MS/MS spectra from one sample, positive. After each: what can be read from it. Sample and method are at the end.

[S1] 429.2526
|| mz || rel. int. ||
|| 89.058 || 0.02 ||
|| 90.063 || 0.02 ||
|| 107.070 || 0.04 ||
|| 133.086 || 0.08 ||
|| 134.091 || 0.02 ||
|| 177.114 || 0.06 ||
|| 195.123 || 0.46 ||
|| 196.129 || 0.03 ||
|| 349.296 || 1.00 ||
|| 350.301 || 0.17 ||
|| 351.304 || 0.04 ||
[M+H]+ of C19H40O8S; a weak lead is CCCCCCCCCCCOCCOCCOCCOCCOS(=O)(=O)O or something close to it. Class: Organic sulfuric acids and derivatives. RT = 5.3 min.
Fragment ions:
  349.296 C19H41O5+ (SO3 lost)
  195.123 C8H19O5+
  133.086 C6H13O3+
  107.070 C4H11O3+
Ranked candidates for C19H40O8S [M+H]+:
  CCCCCCCCCCCOCCOCCOCCOCCOS(=O)(=O)O 0.53
  not listed 0.47

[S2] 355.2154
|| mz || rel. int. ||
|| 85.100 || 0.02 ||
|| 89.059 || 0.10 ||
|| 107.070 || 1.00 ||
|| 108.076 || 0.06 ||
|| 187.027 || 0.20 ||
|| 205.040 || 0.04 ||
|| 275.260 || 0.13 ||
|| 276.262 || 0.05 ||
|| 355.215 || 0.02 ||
[M+H]+ of C16H34O6S; probably 2-(2-dodecoxyethoxy)ethyl hydrogen sulfate, CCCCCCCCCCCCOCCOCCOS(=O)(=O)O or a near isomer. Class: Organic sulfuric acids and derivatives. RT = 5.5 min.
Fragment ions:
  355.215 precursor
  187.027 C4H11O6S+
  107.070 C4H11O3+
  89.059 C4H9O2+
Ranked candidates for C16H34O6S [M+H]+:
  2-(2-dodecoxyethoxy)ethyl hydrogen sulfate, CCCCCCCCCCCCOCCOCCOS(=O)(=O)O 0.76
  not listed 0.24

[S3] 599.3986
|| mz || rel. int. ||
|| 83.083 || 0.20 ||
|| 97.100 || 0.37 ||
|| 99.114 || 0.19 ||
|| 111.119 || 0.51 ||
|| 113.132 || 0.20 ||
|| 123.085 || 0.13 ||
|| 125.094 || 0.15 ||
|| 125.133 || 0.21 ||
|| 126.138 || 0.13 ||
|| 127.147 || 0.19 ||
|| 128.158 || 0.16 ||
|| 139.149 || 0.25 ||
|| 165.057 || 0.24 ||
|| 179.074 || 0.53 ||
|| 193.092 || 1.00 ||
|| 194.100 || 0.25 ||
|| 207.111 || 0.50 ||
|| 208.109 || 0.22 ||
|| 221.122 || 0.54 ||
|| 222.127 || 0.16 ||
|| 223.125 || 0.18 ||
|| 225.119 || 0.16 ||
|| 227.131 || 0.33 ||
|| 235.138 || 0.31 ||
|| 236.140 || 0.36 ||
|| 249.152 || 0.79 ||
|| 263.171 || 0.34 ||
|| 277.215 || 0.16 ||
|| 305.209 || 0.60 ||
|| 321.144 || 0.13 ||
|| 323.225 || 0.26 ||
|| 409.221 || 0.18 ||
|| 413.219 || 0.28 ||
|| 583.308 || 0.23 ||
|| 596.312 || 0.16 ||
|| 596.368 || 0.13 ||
Small ions: 139.149 C10H19+, 127.147 C9H19+, 125.133 C9H17+, 113.132 C8H17+, 97.100 C7H13+. RT = 5.1 min

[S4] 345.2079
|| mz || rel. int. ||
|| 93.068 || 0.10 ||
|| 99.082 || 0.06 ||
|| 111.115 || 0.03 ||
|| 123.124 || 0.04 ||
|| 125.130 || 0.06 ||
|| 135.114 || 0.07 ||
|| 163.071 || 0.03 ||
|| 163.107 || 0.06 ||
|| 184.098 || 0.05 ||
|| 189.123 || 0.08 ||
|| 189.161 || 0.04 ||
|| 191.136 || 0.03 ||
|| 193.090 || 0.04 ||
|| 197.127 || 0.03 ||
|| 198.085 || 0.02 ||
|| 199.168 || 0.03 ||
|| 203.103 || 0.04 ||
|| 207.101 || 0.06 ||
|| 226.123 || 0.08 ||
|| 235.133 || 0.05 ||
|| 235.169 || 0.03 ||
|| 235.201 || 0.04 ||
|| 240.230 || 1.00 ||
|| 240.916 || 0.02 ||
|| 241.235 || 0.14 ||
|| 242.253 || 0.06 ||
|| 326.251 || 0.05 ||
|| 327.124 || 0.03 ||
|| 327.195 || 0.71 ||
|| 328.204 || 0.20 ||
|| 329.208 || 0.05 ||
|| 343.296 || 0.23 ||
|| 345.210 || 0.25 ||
Ion formula probably C21H29O4+. A better scan would help confirm this. Some main peaks are unassigned, so the spectrum may be mixed. RT = 5.2 min

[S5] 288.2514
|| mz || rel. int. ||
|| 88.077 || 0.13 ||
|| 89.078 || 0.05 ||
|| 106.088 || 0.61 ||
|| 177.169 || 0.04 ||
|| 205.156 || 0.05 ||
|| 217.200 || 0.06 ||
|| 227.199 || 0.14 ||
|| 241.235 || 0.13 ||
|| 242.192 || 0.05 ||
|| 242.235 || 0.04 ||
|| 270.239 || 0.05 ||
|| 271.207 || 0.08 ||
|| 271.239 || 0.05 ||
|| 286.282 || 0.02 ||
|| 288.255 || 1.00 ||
Ion formula C16H34NO3+; adduct and structure open. A better scan would help confirm this. RT = 5.2 min

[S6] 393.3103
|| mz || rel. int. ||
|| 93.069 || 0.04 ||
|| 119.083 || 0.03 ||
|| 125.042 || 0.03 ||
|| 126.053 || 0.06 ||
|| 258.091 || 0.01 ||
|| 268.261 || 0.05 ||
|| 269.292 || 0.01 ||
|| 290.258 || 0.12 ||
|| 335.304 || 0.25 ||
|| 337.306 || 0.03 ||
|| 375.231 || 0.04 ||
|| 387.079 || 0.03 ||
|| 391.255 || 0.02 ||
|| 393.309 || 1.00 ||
[M+Na]+ of C21H42N2O3; probably Myristamidopropyl betaine, CCCCCCCCCCCCCC(=O)NCCC[N+](C)(C)CC(=O)[O-] or a near isomer. A better scan would help confirm this. RT = 5.3 min.
Fragment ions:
  393.309 precursor
  268.261 C17H34NO+
  126.053 C4H9NNaO2+
Ranked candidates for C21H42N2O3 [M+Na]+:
  Myristamidopropyl betaine, CCCCCCCCCCCCCC(=O)NCCC[N+](C)(C)CC(=O)[O-] 0.73
  not listed 0.27

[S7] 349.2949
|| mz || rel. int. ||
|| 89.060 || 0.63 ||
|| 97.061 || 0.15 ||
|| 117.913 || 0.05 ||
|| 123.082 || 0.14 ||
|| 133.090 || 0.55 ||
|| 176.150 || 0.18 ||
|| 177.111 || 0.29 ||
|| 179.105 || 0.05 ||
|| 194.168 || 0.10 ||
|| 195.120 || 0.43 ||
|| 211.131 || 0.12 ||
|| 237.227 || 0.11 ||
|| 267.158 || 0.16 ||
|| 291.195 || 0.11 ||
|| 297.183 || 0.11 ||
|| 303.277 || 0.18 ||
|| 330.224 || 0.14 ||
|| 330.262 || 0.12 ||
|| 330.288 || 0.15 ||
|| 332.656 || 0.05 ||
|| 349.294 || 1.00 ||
Ion formula C19H41O5+; adduct and structure open. A better scan would help confirm this. Some main peaks are unassigned, so the spectrum may be mixed. RT = 5.4 min

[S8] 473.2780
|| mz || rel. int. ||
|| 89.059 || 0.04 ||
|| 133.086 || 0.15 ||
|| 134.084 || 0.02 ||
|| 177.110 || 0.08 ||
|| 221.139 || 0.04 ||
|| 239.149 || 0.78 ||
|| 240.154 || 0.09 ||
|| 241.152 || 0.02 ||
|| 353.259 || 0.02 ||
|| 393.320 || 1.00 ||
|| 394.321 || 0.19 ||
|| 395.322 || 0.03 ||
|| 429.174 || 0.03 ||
Likely formula C21H44O9S ([M+H]+, ion C21H45O9S+). Class: Organic sulfuric acids and derivatives. RT = 5.4 min.
Fragment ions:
  393.320 C21H45O6+ (SO3 lost)
  239.149 C10H23O6+
  133.086 C6H13O3+
Ranked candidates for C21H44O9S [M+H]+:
  CCCCCCCCCCCOCCOCCOCCOCCOCCOS(=O)(=O)O (in silico) 0.20
  not listed 0.80

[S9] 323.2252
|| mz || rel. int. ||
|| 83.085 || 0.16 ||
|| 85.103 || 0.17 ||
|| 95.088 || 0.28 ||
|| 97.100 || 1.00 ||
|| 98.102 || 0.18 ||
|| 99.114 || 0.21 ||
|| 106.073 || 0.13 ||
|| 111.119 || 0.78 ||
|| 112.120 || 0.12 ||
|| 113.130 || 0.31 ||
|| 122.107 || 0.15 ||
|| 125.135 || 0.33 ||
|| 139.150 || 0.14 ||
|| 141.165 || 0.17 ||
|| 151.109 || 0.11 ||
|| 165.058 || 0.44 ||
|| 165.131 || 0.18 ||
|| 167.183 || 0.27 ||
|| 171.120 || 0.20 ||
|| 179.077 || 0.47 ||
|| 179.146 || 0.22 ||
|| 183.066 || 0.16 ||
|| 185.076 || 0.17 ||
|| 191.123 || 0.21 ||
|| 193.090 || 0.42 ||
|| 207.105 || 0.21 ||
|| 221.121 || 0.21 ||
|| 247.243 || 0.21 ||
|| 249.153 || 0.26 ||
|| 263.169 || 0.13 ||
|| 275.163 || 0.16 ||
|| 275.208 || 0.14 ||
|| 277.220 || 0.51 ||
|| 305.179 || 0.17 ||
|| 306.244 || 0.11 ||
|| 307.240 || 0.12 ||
Ion formula probably C16H35O4S+. Some main peaks are unassigned, so the spectrum may be mixed. RT = 5.1 min

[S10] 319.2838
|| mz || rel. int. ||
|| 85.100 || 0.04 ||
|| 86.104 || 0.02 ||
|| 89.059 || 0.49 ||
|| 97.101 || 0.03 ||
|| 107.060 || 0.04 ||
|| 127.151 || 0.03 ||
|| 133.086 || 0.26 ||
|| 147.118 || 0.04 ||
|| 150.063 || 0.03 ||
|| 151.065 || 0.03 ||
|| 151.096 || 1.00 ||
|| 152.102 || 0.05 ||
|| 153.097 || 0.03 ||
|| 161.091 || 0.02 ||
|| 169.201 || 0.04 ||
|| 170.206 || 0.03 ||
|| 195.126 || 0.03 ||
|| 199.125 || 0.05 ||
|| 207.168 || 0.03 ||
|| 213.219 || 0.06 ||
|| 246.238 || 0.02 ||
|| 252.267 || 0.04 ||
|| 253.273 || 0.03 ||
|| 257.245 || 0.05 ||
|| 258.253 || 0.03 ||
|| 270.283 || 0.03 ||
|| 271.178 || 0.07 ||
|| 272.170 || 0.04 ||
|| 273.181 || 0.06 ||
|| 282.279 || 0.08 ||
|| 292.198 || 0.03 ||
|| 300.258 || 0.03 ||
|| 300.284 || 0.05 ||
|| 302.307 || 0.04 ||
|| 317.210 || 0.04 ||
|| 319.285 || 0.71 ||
Likely formula C18H38O4 ([M+H]+, ion C18H39O4+). A better scan would help confirm this. RT = 5.5 min.
Fragment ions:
  319.285 precursor
  257.245 C16H33O2+ (C2H6O2 lost)
  213.219 C14H29O+
  151.096 C6H15O4+
Ranked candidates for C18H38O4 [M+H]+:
  Triethylene Glycol Monododecyl Ether, CCCCCCCCCCCCOCCOCCOCCO 0.19
  not listed 0.81

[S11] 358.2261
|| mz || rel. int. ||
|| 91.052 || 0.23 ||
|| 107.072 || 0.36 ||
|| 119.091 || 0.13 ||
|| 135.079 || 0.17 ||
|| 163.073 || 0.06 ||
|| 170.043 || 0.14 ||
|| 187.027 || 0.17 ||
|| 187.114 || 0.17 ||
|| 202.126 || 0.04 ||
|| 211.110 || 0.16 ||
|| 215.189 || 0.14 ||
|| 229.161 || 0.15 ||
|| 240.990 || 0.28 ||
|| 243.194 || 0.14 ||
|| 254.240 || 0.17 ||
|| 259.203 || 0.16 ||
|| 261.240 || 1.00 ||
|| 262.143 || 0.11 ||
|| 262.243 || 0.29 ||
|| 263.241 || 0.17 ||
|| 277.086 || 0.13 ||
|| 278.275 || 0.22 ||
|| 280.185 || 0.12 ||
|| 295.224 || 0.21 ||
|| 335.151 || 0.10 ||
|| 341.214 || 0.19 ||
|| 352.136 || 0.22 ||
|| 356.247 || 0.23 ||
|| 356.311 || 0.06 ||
Ion formula C15H36NO6S+; adduct and structure open. A better scan would help confirm this. Some main peaks are unassigned, so the spectrum may be mixed. RT = 5.1 min

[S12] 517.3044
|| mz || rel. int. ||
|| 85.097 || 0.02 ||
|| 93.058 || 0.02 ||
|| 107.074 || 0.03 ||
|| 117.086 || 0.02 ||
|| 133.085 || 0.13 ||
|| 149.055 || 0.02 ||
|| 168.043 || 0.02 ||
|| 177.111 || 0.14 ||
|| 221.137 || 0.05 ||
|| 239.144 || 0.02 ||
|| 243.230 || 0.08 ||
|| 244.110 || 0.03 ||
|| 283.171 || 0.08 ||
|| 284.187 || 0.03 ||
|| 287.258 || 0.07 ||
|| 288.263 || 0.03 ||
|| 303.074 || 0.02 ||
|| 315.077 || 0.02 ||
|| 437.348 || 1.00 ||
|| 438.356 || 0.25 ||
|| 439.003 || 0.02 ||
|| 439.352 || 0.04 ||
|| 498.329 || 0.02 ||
Likely formula C23H48O10S ([M+H]+, ion C23H49O10S+). Class: Organic sulfuric acids and derivatives. RT = 5.5 min.
Fragment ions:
  437.348 C23H49O7+ (SO3 lost)
  287.258 C17H35O3+
  283.171 C16H27O2S+
  243.230 C15H31O2+
  177.111 C8H17O4+
  133.085 C6H13O3+
Ranked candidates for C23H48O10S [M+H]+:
  CCCCCCCCCCCOCCOCCOCCOCCOCCOCCOS(=O)(=O)O (in silico) 0.18
  not listed 0.82

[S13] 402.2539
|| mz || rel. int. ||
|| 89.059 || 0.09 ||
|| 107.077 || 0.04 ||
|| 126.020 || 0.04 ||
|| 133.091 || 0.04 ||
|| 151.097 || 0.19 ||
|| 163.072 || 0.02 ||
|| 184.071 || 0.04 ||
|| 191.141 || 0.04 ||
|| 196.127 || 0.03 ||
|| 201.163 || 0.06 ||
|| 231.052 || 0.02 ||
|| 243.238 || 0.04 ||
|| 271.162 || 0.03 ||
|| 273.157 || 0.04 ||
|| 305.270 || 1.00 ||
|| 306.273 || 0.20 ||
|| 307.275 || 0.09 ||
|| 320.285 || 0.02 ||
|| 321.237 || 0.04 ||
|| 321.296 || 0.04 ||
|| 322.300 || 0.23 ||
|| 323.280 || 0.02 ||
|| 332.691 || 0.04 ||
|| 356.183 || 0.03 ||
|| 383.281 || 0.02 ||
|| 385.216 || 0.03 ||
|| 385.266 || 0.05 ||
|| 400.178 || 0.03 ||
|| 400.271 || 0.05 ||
Likely formula C17H36O7S ([M+NH4]+, ion C17H40NO7S+). Class: Organic sulfuric acids and derivatives. RT = 5.4 min.
Fragment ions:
  305.270 C17H37O4+ (H3NO3S lost)
  201.163 C15H21+
  191.141 C13H19O+
  151.097 C6H15O4+
  89.059 C4H9O2+
Ranked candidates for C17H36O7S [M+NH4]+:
  2-[2-(2-undecoxyethoxy)ethoxy]ethyl hydrogen sulfate, CCCCCCCCCCCOCCOCCOCCOS(=O)(=O)O 0.47
  not listed 0.53

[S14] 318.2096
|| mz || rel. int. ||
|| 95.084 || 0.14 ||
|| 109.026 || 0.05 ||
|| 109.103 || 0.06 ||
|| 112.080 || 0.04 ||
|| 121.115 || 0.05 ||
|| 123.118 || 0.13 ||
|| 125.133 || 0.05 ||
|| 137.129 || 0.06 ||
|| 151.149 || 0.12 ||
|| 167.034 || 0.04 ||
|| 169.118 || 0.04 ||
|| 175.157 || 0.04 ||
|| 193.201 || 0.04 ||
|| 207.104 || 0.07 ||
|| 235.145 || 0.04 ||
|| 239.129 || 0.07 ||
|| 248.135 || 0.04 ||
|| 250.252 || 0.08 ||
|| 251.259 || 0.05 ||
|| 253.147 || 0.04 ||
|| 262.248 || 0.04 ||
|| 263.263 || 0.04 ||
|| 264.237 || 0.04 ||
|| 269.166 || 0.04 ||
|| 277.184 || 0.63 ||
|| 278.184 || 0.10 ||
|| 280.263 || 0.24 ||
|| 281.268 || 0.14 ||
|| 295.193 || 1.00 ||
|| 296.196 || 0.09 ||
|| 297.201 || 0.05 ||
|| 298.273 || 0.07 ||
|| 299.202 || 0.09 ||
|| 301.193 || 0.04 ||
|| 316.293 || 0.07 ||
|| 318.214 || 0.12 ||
Ion formula probably C16H32NO3S+. A better scan would help confirm this. Some main peaks are unassigned, so the spectrum may be mixed. RT = 5.1 min

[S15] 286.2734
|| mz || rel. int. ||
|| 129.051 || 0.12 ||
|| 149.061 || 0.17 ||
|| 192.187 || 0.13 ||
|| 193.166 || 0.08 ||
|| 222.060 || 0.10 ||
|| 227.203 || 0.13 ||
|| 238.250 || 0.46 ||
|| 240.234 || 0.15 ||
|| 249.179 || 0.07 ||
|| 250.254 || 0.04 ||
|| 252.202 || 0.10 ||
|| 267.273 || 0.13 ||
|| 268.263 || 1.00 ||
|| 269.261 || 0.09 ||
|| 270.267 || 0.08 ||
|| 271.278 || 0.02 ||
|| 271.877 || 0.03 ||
Likely formula C17H35NO2 ([M+H]+, ion C17H36NO2+). RT = 5.5 min

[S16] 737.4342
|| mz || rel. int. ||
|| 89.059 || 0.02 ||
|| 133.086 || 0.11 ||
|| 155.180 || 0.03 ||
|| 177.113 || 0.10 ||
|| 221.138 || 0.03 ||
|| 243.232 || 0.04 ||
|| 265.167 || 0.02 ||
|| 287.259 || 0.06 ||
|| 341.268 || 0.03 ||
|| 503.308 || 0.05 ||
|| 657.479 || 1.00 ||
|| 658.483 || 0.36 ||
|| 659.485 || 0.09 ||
Likely formula C33H68O15S ([M+H]+, ion C33H69O15S+). RT = 5.5 min.
Fragment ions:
  657.479 C33H69O12+ (SO3 lost)
  503.308 C22H47O12+
  287.259 C17H35O3+
  177.113 C8H17O4+
  133.086 C6H13O3+
Ranked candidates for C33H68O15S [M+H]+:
  CCCCCCCCCCCOCCOCCOCCOCCOCCOCCOCCOCCOCCOCCOCCOS(=O)(=O)O (in silico) 0.18
  not listed 0.82

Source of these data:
Organism or sample type: Homo sapiens
MS platform: maXis
Preparation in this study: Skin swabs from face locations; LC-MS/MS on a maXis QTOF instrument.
Treatment: Colgate facial cleanser
Material: facial skin swab
Time: day 14, 24 hours after use
Study: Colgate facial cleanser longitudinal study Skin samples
Keywords: Facial cleanser, skin, temporal
Accession: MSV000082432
